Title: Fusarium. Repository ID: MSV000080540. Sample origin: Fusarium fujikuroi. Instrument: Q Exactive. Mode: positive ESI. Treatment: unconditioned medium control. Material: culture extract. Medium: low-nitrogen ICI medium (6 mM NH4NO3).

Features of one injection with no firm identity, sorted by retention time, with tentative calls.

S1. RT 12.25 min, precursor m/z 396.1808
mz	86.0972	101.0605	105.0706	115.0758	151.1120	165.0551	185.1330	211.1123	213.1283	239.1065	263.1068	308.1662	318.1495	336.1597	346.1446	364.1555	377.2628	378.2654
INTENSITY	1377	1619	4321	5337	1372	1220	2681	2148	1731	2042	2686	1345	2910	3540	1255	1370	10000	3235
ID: Neutral losses: CH4O to 364.1555, C2H4O2 to 336.1597. Assigned ions: 336.1597 C21H22NO3+, 318.1495 C21H20NO2+, 263.1068 C18H15O2+, 185.1330 C14H17+, 115.0758 C6H11O2+, 105.0706 C8H9+. Ion formula probably C23H26NO5+.

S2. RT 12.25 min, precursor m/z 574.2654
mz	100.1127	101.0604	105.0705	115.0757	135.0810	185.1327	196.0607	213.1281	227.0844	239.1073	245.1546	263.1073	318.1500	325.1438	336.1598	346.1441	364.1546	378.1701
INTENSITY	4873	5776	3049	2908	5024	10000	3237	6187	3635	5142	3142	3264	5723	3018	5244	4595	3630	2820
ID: Fragment formulas: 318.1500 C21H20NO2+, 213.1281 C15H17O+, 185.1327 C14H17+, 101.0604 C5H9O2+. Ion C30H40NO10+, likely [M+H]+ of C30H39NO10; structure open.

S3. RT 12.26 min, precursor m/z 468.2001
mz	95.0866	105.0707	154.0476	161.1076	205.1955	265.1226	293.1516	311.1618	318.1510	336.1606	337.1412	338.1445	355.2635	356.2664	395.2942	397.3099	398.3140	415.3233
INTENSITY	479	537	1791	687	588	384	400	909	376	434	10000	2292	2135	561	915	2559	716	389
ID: Ion C24H31NNaO7+, likely [M+Na]+ of C24H31NO7; structure open. This scan alone may not settle the call.

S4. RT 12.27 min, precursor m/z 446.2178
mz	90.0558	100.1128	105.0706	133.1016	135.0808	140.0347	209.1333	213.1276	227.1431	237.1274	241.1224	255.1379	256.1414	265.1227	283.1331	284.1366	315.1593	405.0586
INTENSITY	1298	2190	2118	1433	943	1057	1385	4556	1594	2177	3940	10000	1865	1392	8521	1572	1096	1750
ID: Ion C24H32NO7+, likely [M+H]+ of C24H31NO7; structure open.

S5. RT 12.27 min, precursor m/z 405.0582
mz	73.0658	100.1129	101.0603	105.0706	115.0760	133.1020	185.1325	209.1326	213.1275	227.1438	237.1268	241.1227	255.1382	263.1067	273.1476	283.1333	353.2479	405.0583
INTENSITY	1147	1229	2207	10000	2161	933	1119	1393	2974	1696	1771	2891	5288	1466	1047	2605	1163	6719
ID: Ion formula probably C20H14NaO8+. This scan alone may not settle the call. Much of the strong signal is not assigned to this ion.

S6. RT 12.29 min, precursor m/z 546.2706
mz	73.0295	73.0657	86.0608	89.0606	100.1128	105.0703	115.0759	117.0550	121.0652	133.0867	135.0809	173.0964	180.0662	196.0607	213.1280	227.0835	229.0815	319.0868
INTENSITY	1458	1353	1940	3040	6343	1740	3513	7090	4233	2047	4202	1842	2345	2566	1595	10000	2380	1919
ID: Ion formula probably C29H40NO9+.

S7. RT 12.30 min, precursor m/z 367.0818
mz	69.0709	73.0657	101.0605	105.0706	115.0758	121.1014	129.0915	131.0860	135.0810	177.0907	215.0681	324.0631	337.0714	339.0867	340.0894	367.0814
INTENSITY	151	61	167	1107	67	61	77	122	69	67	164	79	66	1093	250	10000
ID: Fragments: 339.0867 C19H15O6+, 105.0706 C8H9+. Ion formula probably C20H15O7+.

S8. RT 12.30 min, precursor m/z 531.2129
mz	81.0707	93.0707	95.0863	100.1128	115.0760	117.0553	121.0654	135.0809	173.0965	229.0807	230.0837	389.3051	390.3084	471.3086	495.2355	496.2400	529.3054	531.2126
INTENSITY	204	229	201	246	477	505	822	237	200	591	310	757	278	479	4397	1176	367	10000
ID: Ion C27H37ClNaO7+, likely [M+Na]+ of C27H37ClO7; structure open. This ion alone may not settle the call.

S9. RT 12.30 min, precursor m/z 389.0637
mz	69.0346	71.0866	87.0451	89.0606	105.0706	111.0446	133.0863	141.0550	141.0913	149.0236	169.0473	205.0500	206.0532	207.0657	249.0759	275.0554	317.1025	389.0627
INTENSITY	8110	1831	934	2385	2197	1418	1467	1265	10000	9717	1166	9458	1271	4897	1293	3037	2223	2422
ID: Ion C17H18KO8+, likely [M+K]+ of C17H18O8; structure open.

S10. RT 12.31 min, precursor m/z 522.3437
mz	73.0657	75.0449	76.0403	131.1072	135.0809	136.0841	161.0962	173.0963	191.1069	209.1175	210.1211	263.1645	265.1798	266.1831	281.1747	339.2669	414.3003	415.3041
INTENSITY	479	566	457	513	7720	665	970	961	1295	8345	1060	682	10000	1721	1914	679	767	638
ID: Small ions: 135.0809 C9H11O+, 131.1072 C7H15O2+, 75.0449 C3H7O2+. No confident formula. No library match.

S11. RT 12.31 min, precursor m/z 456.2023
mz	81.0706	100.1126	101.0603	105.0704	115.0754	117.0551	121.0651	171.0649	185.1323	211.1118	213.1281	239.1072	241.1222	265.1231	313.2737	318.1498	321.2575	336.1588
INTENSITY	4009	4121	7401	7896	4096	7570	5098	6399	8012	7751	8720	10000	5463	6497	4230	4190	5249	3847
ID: Probably not a sample metabolite as such: calcium adduct ion, CaC16H37N4O6Cl+.

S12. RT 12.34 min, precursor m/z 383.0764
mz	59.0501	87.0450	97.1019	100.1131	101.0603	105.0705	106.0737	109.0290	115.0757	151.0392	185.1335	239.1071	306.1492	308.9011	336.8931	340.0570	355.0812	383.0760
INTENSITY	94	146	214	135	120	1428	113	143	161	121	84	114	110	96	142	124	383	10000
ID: Small ions: 115.0757 C6H11O2+, 109.0290 C6H5O2+, 105.0705 C8H9+, 101.0603 C5H9O2+, 100.1131 C6H14N+, 97.1019 C7H13+, 87.0450 C4H7O2+. No confident formula. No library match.

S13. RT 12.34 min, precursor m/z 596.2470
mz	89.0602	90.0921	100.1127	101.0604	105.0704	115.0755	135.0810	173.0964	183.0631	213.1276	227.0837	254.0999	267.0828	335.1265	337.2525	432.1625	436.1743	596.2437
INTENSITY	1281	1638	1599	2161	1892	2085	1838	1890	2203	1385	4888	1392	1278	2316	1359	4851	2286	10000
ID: Small ions: 135.0810 C9H11O+, 105.0704 C8H9+, 101.0604 C5H9O2+, 100.1127 C6H14N+, 90.0921 C4H12NO+, 89.0602 C4H9O2+. Possible markers: 89.0602 (polyethylene glycol unit). Tentative formulas, best first: C30H39NNaO10+ (score 0.09, explains 96%). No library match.

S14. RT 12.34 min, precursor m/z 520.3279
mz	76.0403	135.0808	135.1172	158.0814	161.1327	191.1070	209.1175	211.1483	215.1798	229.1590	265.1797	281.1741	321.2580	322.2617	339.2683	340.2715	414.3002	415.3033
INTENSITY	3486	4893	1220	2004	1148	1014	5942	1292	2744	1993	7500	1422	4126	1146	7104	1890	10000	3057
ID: Fragments: 414.3002 C26H40NO3+, 339.2683 C24H35O+, 265.1797 C16H25O3+, 209.1175 C12H17O3+. Ion C29H46NO7+, likely [M+H]+ of C29H45NO7; structure open.
Structure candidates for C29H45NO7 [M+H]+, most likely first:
  CC(=O)C(=O)OC1CCC2(C)C(CCC3C2CC(O)C2(C)C(C(C)CCC(=O)NCC(=O)O)CCC32)C1 (in silico): 0.10
  something else: 0.90

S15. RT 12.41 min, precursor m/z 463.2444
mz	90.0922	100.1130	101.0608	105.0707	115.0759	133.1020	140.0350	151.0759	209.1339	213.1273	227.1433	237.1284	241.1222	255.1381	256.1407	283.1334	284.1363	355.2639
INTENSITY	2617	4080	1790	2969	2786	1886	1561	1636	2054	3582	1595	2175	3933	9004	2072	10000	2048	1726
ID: Main product ions: 283.1334 C18H19O3+, 255.1381 C17H19O2+. Ion formula probably C24H35N2O7+.

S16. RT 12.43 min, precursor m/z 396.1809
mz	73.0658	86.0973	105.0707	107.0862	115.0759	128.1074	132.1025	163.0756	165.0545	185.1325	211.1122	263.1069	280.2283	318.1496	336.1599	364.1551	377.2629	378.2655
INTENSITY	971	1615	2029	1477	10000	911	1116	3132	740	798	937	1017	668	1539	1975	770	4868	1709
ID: Neutral losses: C2H4O2 to 336.1599. Ion formula probably C23H26NO5+. This scan alone may not settle the call.

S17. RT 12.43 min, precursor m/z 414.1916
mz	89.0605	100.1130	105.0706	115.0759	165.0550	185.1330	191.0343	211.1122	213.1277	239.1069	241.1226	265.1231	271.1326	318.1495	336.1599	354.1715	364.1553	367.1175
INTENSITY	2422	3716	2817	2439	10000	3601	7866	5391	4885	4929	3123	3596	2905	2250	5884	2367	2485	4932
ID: Neutral losses: C2H4O2 to 354.1715, C8H13NO5 to 211.1122. Ion C23H28NO6+, likely [M+H]+ of C23H27NO6; structure open.

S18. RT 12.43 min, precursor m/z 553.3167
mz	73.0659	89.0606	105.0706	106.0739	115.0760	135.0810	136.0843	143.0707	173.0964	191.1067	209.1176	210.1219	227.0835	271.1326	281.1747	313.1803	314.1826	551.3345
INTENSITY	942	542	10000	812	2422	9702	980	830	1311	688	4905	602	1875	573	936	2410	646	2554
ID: Small ions: 143.0707 C7H11O3+, 135.0810 C9H11O+, 115.0760 C6H11O2+, 105.0706 C8H9+, 89.0606 C4H9O2+. No confident formula. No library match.

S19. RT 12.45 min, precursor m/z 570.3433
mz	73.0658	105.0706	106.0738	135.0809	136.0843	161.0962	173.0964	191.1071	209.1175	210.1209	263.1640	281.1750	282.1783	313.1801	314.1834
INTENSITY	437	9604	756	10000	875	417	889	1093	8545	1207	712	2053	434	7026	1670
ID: Small ions: 135.0809 C9H11O+, 105.0706 C8H9+. No confident formula. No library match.

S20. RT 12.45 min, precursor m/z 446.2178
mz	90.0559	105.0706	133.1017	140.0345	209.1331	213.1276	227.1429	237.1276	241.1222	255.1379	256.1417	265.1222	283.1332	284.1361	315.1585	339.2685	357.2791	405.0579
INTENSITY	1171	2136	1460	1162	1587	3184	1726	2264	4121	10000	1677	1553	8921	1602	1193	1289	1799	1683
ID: Main product ions: 283.1332 C18H19O3+, 255.1379 C17H19O2+. Ion C24H32NO7+, likely [M+H]+ of C24H31NO7; structure open.

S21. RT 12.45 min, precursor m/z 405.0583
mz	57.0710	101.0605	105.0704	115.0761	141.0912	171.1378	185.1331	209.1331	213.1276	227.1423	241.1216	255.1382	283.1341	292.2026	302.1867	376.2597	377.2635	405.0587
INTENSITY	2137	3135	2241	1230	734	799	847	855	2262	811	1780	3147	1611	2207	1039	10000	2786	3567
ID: Small ions: 115.0761 C6H11O2+, 105.0704 C8H9+, 101.0605 C5H9O2+. No confident formula. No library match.

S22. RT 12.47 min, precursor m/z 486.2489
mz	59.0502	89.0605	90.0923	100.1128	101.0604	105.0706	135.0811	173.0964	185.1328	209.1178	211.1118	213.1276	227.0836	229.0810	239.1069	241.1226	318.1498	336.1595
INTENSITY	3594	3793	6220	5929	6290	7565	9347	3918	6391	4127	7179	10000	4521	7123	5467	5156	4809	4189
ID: Small ions: 135.0811 C9H11O+, 105.0706 C8H9+, 101.0604 C5H9O2+, 100.1128 C6H14N+, 90.0923 C4H12NO+, 89.0605 C4H9O2+. Possible markers: 89.0605 (polyethylene glycol unit). No confident formula. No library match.

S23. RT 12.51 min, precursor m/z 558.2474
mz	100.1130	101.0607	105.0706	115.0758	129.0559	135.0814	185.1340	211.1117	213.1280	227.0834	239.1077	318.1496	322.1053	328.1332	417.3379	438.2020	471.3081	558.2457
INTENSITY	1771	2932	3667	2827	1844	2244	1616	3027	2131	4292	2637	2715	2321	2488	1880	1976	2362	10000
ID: Small ions: 135.0814 C9H11O+, 115.0758 C6H11O2+, 105.0706 C8H9+, 101.0607 C5H9O2+, 100.1130 C6H14N+. No confident formula. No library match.

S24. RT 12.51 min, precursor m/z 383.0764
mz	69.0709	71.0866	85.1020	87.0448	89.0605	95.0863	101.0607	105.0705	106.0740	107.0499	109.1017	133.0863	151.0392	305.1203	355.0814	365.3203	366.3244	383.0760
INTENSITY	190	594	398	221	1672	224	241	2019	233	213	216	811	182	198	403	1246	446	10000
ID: Ion formula probably C20H15O8+. May be an in-source fragment.

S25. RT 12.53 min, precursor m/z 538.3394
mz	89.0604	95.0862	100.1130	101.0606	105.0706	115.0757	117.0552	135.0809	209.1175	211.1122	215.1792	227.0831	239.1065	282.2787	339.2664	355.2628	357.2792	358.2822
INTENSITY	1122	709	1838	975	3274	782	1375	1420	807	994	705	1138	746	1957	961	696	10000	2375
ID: Small ions: 135.0809 C9H11O+, 117.0552 C5H9O3+, 115.0757 C6H11O2+, 105.0706 C8H9+, 101.0606 C5H9O2+, 100.1130 C6H14N+, 95.0862 C7H11+, 89.0604 C4H9O2+. No confident formula. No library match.
